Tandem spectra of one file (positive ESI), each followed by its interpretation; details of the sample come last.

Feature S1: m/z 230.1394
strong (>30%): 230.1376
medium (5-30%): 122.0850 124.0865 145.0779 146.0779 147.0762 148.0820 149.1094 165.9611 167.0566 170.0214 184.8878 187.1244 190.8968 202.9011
Tentative composition C12H16N5+. This ion alone may not settle the call. Retention time: 8.7 min.

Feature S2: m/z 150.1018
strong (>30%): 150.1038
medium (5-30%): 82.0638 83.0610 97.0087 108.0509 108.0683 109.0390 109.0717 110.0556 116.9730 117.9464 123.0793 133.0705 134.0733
Tentative composition C8H12N3+. This scan alone may not settle the call. Retention time: 8.7 min.

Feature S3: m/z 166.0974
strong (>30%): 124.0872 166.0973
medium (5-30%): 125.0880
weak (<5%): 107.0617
Ion C8H12N3O+, likely [M+H]+ of C8H11N3O; structure open. This scan alone may not settle the call. Confidence 0.89. Retention time: 8.4 min.
Structure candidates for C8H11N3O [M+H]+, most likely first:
- N-(4,6-dimethylpyrimidin-2-yl)acetamide, CC(=O)Nc1nc(C)cc(C)n1 17%
- not listed 83%
Annotated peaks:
- 166.0973 = C8H12N3O+ precursor
- 124.0872 = C6H10N3+ loss of C2H2O
- 107.0617 = C6H7N2+ loss of C2H5NO

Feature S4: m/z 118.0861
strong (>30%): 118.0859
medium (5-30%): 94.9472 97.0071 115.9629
Tentative composition C5H12NO2+. Retention time: 7.8 min.

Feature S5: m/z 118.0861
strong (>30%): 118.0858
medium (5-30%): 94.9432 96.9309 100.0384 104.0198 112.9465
Tentative composition C5H12NO2+. Retention time: 8.4 min.

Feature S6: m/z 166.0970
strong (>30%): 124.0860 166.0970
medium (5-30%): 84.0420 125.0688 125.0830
Ion C8H12N3O+, likely [M+H]+ of C8H11N3O; structure open. This scan alone may not settle the call. Confidence 0.82. Retention time: 8.4 min.
Structure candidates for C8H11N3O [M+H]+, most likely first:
- CC(=O)Nc1cnc(C)nc1C (in silico) 6%
- N-(2,5-dimethylpyrimidin-4-yl)acetamide, CC(=O)Nc1nc(C)ncc1C (in silico) 5%
- N-(4,6-dimethylpyrimidin-2-yl)acetamide, CC(=O)Nc1nc(C)cc(C)n1 5%
- 1-(4,6-dimethyl-1,3,5-triazin-2-yl)propan-2-one, CC(=O)Cc1nc(C)nc(C)n1 5%
- not listed 79%
Annotated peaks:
- 166.0970 = C8H12N3O+ precursor
- 124.0860 = C6H10N3+ loss of C2H2O

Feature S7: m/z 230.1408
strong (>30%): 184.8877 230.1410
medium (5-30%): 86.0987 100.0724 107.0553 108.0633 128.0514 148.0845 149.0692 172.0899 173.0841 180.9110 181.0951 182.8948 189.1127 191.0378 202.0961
Tentative composition C12H16N5+. This ion alone may not settle the call. Retention time: 8.5 min.

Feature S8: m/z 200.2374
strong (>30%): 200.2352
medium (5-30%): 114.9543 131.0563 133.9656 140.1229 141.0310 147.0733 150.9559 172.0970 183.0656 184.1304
Tentative composition C13H30N+. Retention time: 8.8 min.

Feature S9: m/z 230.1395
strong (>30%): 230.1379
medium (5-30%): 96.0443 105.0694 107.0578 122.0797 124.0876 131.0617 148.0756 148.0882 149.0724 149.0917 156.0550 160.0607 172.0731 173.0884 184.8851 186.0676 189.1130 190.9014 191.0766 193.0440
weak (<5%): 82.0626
Tentative composition C12H16N5+. This ion alone may not settle the call. Retention time: 8.8 min.

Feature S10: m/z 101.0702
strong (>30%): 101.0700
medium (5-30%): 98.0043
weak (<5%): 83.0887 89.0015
Tentative composition C4H9N2O+. This scan alone may not settle the call. Retention time: 8.3 min.

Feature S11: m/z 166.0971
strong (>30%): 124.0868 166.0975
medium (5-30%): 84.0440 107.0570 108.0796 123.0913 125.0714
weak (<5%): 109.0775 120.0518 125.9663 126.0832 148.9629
Ion C8H12N3O+, likely [M+H]+ of C8H11N3O; structure open. Confidence 0.85. Retention time: 7.9 min.
Structure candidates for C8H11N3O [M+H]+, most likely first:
- CC(=O)Nc1ccc(C)c(N)n1 (in silico) 8%
- CC(=O)Nc1cc(C)cc(N)n1 (in silico) 4%
- CC(=O)Nc1nc(N)ccc1C (in silico) 3%
- not listed 85%
Annotated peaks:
- 166.0975 = C8H12N3O+ precursor
- 125.0714 = C6H9N2O+ loss of C2H3N
- 124.0868 = C6H10N3+ loss of C2H2O
- 123.0913 = C7H11N2+ loss of HNCO
- 108.0796 = C7H10N+ loss of CH2N2O
- 84.0440 = C4H6NO+ loss of C4H6N2

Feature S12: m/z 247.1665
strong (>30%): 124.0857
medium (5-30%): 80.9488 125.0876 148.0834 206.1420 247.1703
Tentative composition C12H19N6+. This scan alone may not settle the call. Confidence 0.86. Retention time: 8.6 min.
Annotated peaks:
- 124.0857 = C6H10N3+

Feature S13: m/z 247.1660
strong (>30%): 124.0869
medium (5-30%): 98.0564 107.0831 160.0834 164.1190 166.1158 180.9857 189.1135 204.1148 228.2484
Ion formula C12H19N6+; adduct and structure open. This scan alone may not settle the call. Confidence 0.97. Retention time: 8.1 min.
Annotated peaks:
- 189.1135 = C10H13N4+ loss of C2H6N2
- 164.1190 = C9H14N3+ loss of C3H5N3
- 124.0869 = C6H10N3+

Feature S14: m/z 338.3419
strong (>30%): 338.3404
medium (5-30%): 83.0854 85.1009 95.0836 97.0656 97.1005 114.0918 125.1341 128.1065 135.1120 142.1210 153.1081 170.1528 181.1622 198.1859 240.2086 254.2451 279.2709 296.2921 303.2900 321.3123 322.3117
Tentative composition C22H44NO+. Confidence 0.86. Retention time: 7.9 min.
Annotated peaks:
- 338.3404 = C22H44NO+ precursor
- 322.3117 = C21H40NO+ loss of CH4
- 321.3123 = C22H41O+ loss of NH3
- 296.2921 = C19H38NO+ loss of C3H6
- 254.2451 = C16H32NO+ loss of C6H12
- 198.1859 = C12H24NO+
- 170.1528 = C10H20NO+
- 142.1210 = C8H16NO+
- 128.1065 = C7H14NO+
- 114.0918 = C6H12NO+
- 97.1005 = C7H13+
- 97.0656 = C6H9O+
- 95.0836 = C7H11+
- 85.1009 = C6H13+
- 83.0854 = C6H11+

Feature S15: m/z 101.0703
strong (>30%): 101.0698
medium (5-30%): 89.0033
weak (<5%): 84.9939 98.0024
Tentative composition C4H9N2O+. This scan alone may not settle the call. Retention time: 8.3 min.

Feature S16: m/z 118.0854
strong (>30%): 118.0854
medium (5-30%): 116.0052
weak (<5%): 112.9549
Ion formula C5H12NO2+; adduct and structure open. This scan alone may not settle the call. Retention time: 8.7 min.

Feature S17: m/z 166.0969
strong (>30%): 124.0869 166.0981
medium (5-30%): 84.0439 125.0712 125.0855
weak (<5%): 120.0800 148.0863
Ion C8H12N3O+, likely [M+H]+ of C8H11N3O; structure open. Confidence 0.87. Retention time: 7.9 min.
Structure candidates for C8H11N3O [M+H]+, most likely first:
- N-(2,5-dimethylpyrimidin-4-yl)acetamide, CC(=O)Nc1nc(C)ncc1C (in silico) 9%
- CC(=O)Nc1cnc(C)nc1C (in silico) 4%
- CC(=O)Nc1nc(C)cnc1C (in silico) 4%
- not listed 83%
Annotated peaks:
- 166.0981 = C8H12N3O+ precursor
- 148.0863 = C8H10N3+ loss of H2O
- 125.0712 = C6H9N2O+ loss of C2H3N
- 124.0869 = C6H10N3+ loss of C2H2O
- 84.0439 = C4H6NO+ loss of C4H6N2

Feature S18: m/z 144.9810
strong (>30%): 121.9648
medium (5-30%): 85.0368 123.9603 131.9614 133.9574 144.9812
Likely inorganic or metal-containing ion. Confidence 0.80. Retention time: 8.3 min.

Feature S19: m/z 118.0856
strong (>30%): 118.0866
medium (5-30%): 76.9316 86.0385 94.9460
Ion formula C5H12NO2+; adduct and structure open. This scan alone may not settle the call. Retention time: 8.4 min.

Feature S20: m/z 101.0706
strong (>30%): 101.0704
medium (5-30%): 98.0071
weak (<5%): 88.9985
Tentative composition C4H9N2O+. This scan alone may not settle the call. Retention time: 8.3 min.

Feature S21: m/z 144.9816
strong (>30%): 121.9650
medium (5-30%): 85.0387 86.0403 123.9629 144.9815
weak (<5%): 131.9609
Likely inorganic or metal-containing ion. Confidence 0.80. Retention time: 8.4 min.

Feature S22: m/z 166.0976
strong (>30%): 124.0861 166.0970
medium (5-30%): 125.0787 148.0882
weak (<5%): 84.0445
Ion C8H12N3O+, likely [M+H]+ of C8H11N3O; structure open. Confidence 0.82. Retention time: 8.4 min.
Structure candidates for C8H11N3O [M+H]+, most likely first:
- N-(2,4-diaminophenyl)acetamide, CC(=O)Nc1ccc(N)cc1N 6%
- CC(=O)Nc1ccc(C)c(N)n1 (in silico) 5%
- CC(=O)Nc1nc(N)ccc1C (in silico) 4%
- CC(=O)Nc1cc(C)cc(N)n1 (in silico) 4%
- not listed 81%
Annotated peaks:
- 166.0970 = C8H12N3O+ precursor
- 148.0882 = C8H10N3+ loss of H2O
- 124.0861 = C6H10N3+ loss of C2H2O
- 84.0445 = C4H6NO+ loss of C4H6N2

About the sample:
Instrument: maXis 4G
Run type: blank
Project: AMG Bloom Attack
MassIVE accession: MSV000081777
